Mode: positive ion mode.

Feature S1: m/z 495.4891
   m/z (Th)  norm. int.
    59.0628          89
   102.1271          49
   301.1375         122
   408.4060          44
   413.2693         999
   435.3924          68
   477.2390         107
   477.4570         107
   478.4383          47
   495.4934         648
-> Tentative composition C31H63N2O2+. This ion alone may not settle the call. RT = 4.8 min

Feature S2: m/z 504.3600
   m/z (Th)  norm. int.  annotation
   263.0825          64 C14H16O3P+
   319.1454         132 C18H24O3P+
   375.2084         502 C22H32O3P+
   431.2715         366 C26H40O3P+
   487.3348         999 C30H48O3P+
   504.3607          67 C30H51NO3P+ precursor
-> Tentative composition C30H51NO3P+. This ion alone may not settle the call. RT = 5.0 min

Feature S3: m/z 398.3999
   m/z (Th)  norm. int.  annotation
   114.0903         130  C6H12NO+
   268.2966          50
   280.2982         290  C19H38N+
   282.3155         451  C19H40N+
   296.3289         158
   296.3488          59
   298.3069         101
   310.3240          47
   338.3413         999 C22H44NO+
   342.3362         520 C21H44NO2+
   356.3505         115 C22H46NO2+
   366.3743          51 C24H48NO+
   381.3646         111
   381.3846         243
-> Tentative composition C25H52NO2+. RT = 4.9 min

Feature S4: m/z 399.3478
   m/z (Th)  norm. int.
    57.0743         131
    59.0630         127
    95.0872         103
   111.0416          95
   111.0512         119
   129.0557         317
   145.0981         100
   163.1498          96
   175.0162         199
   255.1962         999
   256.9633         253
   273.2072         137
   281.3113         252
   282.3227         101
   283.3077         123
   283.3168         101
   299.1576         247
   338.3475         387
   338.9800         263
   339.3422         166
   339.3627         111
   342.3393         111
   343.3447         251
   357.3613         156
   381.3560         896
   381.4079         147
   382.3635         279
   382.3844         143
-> Tentative composition C24H47O4+. RT = 4.9 min

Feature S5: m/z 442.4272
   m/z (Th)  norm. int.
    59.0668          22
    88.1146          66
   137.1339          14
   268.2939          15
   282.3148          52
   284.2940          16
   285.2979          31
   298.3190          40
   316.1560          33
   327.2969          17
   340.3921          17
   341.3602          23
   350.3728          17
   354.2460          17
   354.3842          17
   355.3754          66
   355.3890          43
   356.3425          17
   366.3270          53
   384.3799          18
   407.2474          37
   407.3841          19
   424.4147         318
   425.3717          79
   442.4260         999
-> Tentative composition C27H56NO3+. RT = 4.9 min

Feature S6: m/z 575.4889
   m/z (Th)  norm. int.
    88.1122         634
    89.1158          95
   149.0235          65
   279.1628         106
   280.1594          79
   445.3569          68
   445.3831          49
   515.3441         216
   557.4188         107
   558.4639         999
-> Tentative formulas, best first: C34H63N4O3+ (59% of fragment height). Under C34H63N4O3+: main product ions: 558.4639 C34H60N3O3+, 149.0235 C8H5O3+, 88.1122 C5H14N+. RT = 4.9 min

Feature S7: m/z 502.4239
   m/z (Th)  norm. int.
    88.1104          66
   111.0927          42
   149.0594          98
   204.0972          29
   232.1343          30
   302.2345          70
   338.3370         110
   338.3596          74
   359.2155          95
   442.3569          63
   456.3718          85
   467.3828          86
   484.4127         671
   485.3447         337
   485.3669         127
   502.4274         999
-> Tentative composition C32H56NO3+. This scan alone may not settle the call. RT = 4.9 min

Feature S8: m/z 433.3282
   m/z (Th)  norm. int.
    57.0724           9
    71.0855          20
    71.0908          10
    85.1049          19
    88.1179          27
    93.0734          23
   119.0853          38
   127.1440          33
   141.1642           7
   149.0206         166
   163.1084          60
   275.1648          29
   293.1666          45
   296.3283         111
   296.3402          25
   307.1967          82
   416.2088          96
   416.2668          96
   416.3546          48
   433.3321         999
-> Low-mass fragments fit 119.0853 C9H11+, 71.0855 C5H11+. RT = 4.9 min

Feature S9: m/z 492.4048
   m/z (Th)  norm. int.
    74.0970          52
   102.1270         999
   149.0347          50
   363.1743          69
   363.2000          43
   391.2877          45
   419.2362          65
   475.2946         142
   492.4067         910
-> Tentative composition C30H54NO4+. This scan alone may not settle the call. RT = 4.9 min

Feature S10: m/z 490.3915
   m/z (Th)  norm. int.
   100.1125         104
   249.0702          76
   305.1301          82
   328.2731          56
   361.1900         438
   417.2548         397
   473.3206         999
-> Tentative composition C30H52NO4+. This scan alone may not settle the call. Some main peaks are unassigned, so the spectrum may be mixed. RT = 4.9 min

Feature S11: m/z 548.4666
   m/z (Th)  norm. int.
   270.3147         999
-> Tentative formulas, best first: C34H62NO4+ (75% of fragment height). RT = 4.8 min

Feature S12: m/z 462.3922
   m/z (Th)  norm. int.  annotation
   135.0793          26
   254.2845         297  C17H36N+
   271.3114          31
   277.1208          34
   296.2940          84 C19H38NO+
   341.0113          29
   341.0221          52
   427.3114          26
   444.3847         622 C29H50NO2+
   444.4162          39
   445.1168          27
   445.4129          27
   462.3953         999 C29H52NO3+ precursor
-> C29H52NO3+; most likely C29H51NO3 as [M+H]+. No structure assigned. RT = 4.9 min

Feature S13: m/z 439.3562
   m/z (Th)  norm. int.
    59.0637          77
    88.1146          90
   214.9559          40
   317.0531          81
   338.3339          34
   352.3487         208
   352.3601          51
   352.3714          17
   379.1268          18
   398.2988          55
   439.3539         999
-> Tentative composition C28H48NaO2+. This ion alone may not settle the call. RT = 5.0 min

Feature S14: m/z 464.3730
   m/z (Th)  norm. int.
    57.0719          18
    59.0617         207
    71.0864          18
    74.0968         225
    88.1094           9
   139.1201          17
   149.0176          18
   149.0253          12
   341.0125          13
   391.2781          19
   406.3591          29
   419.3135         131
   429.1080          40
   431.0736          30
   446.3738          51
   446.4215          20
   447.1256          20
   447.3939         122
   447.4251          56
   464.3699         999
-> Tentative composition C28H50NO4+. This scan alone may not settle the call. RT = 4.8 min

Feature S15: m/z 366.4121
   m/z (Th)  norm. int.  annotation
    88.1125         999   C5H14N+
   284.3293          89  C19H42N+
   366.4076         457 C25H52N+ precursor
-> Tentative composition C25H52N+. RT = 5.0 min

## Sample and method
Organism or sample type: Mus musculus
Time: 24 weeks of age
Strain: C57BL/6
Treatment: high-fat diet plus streptozotocin
Material: dorsal root ganglia
Data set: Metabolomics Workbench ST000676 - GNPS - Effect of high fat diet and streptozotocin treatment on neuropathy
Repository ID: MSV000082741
